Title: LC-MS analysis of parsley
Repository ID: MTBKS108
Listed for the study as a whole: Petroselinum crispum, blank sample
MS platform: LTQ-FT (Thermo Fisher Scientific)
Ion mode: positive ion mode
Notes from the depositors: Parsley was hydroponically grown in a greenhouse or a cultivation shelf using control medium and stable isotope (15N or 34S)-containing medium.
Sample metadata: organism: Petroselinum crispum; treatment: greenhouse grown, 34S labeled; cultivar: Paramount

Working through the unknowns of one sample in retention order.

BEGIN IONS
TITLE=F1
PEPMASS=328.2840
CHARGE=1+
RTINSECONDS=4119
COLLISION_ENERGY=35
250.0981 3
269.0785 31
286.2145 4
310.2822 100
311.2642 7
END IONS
Best ion formula, uncertain: C19H38NO3+. A better scan would help confirm this. Much of the strong signal is not assigned to this ion.

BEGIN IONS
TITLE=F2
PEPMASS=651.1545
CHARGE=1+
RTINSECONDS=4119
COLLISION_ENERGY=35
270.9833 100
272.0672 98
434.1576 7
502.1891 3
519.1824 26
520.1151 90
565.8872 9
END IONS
Composition C29H31O17+; not identified further. A better scan would help confirm this. Much of the strong signal is not assigned to this ion.

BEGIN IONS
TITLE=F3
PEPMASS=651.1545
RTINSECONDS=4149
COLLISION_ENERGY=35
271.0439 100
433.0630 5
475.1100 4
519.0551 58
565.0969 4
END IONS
Composition C29H31O17+; not identified further. A better scan would help confirm this.
Peak assignments: 565.0969 C28H21O13+ loss of CH10O4; 519.0551 C26H15O12+; 433.0630 C16H17O14+; 271.0439 C11H11O8+

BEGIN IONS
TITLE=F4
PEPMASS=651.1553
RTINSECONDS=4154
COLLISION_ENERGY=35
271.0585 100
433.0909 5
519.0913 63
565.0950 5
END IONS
Composition C29H31O17+; not identified further. A better scan would help confirm this.

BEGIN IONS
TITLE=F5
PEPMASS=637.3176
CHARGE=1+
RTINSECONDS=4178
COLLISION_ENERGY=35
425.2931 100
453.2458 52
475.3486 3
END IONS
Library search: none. Formula candidates: C28H49N2O14+ (90% of fragment height).

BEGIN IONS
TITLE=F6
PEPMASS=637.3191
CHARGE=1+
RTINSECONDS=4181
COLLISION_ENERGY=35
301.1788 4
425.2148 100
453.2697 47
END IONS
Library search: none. Formula candidates: C31H50NaO12+ (85% of fragment height).

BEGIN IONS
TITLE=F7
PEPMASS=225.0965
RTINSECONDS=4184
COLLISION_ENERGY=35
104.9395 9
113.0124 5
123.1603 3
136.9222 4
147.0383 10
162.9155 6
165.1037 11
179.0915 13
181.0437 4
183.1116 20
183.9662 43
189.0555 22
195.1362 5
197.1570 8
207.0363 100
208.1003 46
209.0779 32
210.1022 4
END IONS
Best ion formula, uncertain: C8H17O7+. Another ion of the same compound would help confirm this. Much of the strong signal is not assigned to this ion.

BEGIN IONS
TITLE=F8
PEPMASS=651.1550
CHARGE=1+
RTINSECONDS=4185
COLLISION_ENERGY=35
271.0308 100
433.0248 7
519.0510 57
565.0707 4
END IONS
Ion C29H31O17+, likely [M+H]+ of C29H30O17; structure open. A better scan would help confirm this.
Peak assignments: 433.0248 C15H13O15+; 271.0308 C7H11O11+

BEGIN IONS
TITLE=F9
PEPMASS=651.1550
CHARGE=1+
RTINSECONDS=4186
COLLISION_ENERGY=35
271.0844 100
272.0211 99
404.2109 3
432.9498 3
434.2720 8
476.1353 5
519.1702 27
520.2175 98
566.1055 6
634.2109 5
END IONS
Composition C29H31O17+; not identified further. A better scan would help confirm this. Much of the strong signal is not assigned to this ion.

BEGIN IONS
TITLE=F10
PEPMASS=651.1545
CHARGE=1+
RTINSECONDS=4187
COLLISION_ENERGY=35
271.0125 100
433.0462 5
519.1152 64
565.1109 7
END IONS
Composition C29H31O17+; not identified further. A better scan would help confirm this.

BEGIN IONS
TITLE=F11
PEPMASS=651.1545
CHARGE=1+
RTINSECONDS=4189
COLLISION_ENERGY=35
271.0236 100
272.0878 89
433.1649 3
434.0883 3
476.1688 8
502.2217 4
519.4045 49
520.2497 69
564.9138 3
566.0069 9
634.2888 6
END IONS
Composition C29H31O17+; not identified further. A better scan would help confirm this.

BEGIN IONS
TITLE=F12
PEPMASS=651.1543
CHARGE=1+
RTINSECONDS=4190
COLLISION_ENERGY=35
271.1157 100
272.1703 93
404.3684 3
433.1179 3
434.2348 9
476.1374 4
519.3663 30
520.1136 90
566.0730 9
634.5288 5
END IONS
Composition C29H31O17+; not identified further. A better scan would help confirm this. Much of the strong signal is not assigned to this ion.

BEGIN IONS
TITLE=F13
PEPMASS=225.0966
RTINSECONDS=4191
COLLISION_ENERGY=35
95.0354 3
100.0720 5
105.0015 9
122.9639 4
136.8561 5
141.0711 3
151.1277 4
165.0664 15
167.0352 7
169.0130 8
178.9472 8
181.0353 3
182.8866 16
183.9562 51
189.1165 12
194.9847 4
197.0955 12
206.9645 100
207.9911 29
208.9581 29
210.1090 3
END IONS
Best ion formula, uncertain: C8H17O7+. Another ion of the same compound would help confirm this. Much of the strong signal is not assigned to this ion.

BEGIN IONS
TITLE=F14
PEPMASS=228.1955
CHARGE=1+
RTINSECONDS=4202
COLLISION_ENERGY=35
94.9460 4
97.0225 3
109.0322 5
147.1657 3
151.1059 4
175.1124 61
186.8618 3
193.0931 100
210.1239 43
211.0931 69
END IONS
Best ion formula, uncertain: C13H26NO2+. Much of the strong signal is not assigned to this ion.

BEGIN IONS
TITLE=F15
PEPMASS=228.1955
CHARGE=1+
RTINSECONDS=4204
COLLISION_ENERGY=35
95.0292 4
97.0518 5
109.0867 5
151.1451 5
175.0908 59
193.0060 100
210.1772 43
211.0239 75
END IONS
Best ion formula, uncertain: C13H26NO2+. A better scan would help confirm this. Much of the strong signal is not assigned to this ion.

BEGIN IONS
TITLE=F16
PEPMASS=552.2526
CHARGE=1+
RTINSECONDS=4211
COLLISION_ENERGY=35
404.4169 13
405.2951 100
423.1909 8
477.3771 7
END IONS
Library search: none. No formula scored well.

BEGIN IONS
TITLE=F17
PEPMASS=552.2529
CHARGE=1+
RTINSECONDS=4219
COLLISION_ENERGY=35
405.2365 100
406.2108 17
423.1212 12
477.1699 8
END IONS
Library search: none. Formula candidates: C30H38N3O5S+ (70% of fragment height).

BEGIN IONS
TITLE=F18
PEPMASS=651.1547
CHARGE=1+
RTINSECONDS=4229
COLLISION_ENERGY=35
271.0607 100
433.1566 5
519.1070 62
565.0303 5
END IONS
Best ion formula, uncertain: C29H31O17+.
Peak assignments: 271.0607 C15H11O5+
Ranked candidates for C29H30O17 [M+H]+: Malonylapiin, O=C(O)CC(=O)OCC1OC(Oc2cc(O)c3c(=O)cc(-c4ccc(O)cc4)oc3c2)C(OC2OCC(O)(CO)C2O)C(O)C1O (22%); other (78%)

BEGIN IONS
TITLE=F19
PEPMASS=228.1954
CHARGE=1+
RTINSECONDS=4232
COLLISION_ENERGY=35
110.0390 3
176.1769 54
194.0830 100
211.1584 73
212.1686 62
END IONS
Best ion formula, uncertain: C13H26NO2+. Much of the strong signal is not assigned to this ion.

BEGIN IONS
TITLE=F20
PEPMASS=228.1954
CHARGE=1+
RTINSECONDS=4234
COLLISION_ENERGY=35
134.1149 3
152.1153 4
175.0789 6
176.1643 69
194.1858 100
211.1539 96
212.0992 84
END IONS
Best ion formula, uncertain: C13H26NO2+. Much of the strong signal is not assigned to this ion.

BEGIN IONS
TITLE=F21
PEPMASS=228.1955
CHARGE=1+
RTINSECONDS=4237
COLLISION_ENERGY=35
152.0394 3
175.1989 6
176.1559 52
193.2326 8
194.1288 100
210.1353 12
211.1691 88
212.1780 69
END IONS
Best ion formula, uncertain: C13H26NO2+.
Peak assignments: 211.1691 C13H23O2+ loss of NH3; 176.1559 C13H20+•

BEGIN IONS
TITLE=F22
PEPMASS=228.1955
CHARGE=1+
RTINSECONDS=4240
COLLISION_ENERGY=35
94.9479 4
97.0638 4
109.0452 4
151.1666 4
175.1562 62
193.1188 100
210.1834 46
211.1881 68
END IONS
Composition C13H26NO2+; not identified further. A better scan would help confirm this. Much of the strong signal is not assigned to this ion.
